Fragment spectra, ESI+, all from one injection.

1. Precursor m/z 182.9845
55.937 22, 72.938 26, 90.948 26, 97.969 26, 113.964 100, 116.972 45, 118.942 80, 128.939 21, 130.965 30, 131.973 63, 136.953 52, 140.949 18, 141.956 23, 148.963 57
Reads as inorganic or metal-containing ion. Estimated probability 0.80. Retention 802 s.

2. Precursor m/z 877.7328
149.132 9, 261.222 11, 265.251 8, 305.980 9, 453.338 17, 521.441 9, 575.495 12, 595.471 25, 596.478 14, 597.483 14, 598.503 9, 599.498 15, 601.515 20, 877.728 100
Composition C57H97O6+; not identified further. A better scan would help confirm this. Retention 637 s.

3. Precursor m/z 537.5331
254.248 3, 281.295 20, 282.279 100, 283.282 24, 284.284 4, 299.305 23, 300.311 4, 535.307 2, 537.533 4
Tentatively N-[2-(hexadecanoylamino)ethyl]hexadecanamide, CCCCCCCCCCCCCCCC(=O)NCCNC(=O)CCCCCCCCCCCCCCC or a related isomer (C34H68N2O2, [M+H]+). Likely class: Fatty Acyls. Estimated probability 0.68. Retention 715 s.
Fragment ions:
m/z 281.295 C18H37N2+
m/z 282.279 C18H36NO+
m/z 299.305 C18H39N2O+
m/z 537.533 C34H69N2O2+ (precursor)
Ranked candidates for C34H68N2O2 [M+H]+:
N-[2-(hexadecanoylamino)ethyl]hexadecanamide, CCCCCCCCCCCCCCCC(=O)NCCNC(=O)CCCCCCCCCCCCCCC, p=68%
other, p=32%

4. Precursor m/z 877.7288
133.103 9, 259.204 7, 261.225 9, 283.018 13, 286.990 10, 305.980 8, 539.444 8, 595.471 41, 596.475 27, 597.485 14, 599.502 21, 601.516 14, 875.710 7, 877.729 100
Likely formula C57H96O6 ([M+H]+, ion C57H97O6+). Retention 640 s.

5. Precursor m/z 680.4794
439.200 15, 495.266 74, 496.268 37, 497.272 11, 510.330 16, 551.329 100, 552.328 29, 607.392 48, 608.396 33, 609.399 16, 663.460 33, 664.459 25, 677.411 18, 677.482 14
[M+NH4]+ of C42H63O4P, probably Tris(2,4-di-tert-butylphenyl)phosphate, CC(C)(C)c1ccc(OP(=O)(Oc2ccc(C(C)(C)C)cc2C(C)(C)C)Oc2ccc(C(C)(C)C)cc2C(C)(C)C)c(C(C)(C)C)c1. Likely class: Organic phosphoric acids and derivatives. Estimated probability 0.80. Retention 709 s.
Fragment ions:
m/z 495.266 C30H40O4P+
m/z 551.329 C34H48O4P+
m/z 607.392 C38H56O4P+
m/z 664.459 C42H65O4P+•
Ranked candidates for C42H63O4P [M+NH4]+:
Tris(2,4-di-tert-butylphenyl)phosphate, CC(C)(C)c1ccc(OP(=O)(Oc2ccc(C(C)(C)C)cc2C(C)(C)C)Oc2ccc(C(C)(C)C)cc2C(C)(C)C)c(C(C)(C)C)c1, p=80%
other, p=20%

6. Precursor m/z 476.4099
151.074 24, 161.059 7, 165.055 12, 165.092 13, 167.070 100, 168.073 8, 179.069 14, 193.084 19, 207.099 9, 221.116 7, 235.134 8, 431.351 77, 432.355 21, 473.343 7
Precursor loses C2H7N to 431.351. Formula candidates: C30H54NO3+ (54% of fragment height). The first would be C30H53NO3 as [M+H]+. Assuming C30H54NO3+: main product ions: 431.351 C28H47O3+, 235.134 C14H19O3+, 221.116 C13H17O3+, 179.069 C10H11O3+, 167.070 C9H11O3+, 165.092 C10H13O2+, 165.055 C9H9O3+. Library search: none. Retention 634 s.

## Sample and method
Acquired on: maXis
Study design: Grain, plant, animal-feed and complex food samples from the Global FoodOmics project were profiled by untargeted LC-MS/MS. The design is a survey of many different foods with no intervention.
Method: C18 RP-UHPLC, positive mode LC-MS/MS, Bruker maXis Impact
Run type: blank
Study: GFOP - Food - Plate22 grain complex
Accession: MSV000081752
